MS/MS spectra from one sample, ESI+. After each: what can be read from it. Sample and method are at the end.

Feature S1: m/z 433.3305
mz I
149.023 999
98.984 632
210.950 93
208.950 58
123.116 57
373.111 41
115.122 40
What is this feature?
Ion formula probably C27H45O4+. Eluted at 54.8 min.
Ranked candidates for C27H44O4 [M+H]+: 2-O-decyl 1-O-nonyl benzene-1,2-dicarboxylate, CCCCCCCCCCOC(=O)c1ccccc1C(=O)OCCCCCCCCC 0.16; not listed 0.84
Peaks: 123.116: C9H15+; 149.023: C8H5O3+

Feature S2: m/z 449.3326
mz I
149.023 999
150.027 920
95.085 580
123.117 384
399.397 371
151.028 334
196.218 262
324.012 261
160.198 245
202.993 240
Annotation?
Small ions: 123.117 C9H15+, 95.085 C7H11+. Eluted at 55.1 min.

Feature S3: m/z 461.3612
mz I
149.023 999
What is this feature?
Ion formula probably C29H49O4+. Likely class: Benzene and substituted derivatives. Eluted at 55.2 min.
Ranked candidates for C29H48O4 [M+H]+: 1-O-decyl 2-O-undecyl benzene-1,2-dicarboxylate, CCCCCCCCCCCOC(=O)c1ccccc1C(=O)OCCCCCCCCCC 0.16; 1-O-decyl 2-O-(9-methyldecyl) benzene-1,2-dicarboxylate, CCCCCCCCCCOC(=O)c1ccccc1C(=O)OCCCCCCCCC(C)C 0.08; 1-O-hexadecyl 2-O-(3-methylbutyl) benzene-1,2-dicarboxylate, CCCCCCCCCCCCCCCCOC(=O)c1ccccc1C(=O)OCCC(C)C 0.05; 2-O-heptan-2-yl 1-O-tetradecyl benzene-1,2-dicarboxylate, CCCCCCCCCCCCCCOC(=O)c1ccccc1C(=O)OC(C)CCCCC 0.05; CCCCCCCCCCCCCOC(=O)c1ccccc1C(=O)OC(C)CCCC(C)C 0.05; not listed 0.61
Peaks: 149.023: C8H5O3+

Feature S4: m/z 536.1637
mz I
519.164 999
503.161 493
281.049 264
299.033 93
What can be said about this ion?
Reads as siloxane background ion. This scan alone may not settle the call. Eluted at 55.3 min.

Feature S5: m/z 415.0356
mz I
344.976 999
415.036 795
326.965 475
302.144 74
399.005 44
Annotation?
Reads as inorganic or metal-containing ion. Eluted at 55.3 min.

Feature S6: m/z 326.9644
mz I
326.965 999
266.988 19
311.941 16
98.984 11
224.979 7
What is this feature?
Reads as inorganic or metal-containing ion. Eluted at 55.4 min.

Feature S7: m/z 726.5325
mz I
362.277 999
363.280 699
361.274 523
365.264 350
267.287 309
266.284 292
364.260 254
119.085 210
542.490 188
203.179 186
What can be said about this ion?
Small ions: 119.085 C9H11+. Eluted at 55.7 min.

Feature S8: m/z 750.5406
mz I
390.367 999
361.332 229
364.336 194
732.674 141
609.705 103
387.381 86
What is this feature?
Ion formula C43H77NO7P+; adduct and structure open. This scan alone may not settle the call. Much of the strong signal is not assigned to this ion. Eluted at 55.8 min.

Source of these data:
Sample origin: Papio anubis
Mass spectrometer: LTQ Orbitrap Velos (Thermo Scientific)
Preparation in this study: Lipid extraction from fetal left ventricle tissue; nanoACQUITY UPLC HSS T3 reverse-phase column, positive ESI, LTQ Orbitrap Velos, m/z 200-2000.
Material: fetal cardiac tissue
Data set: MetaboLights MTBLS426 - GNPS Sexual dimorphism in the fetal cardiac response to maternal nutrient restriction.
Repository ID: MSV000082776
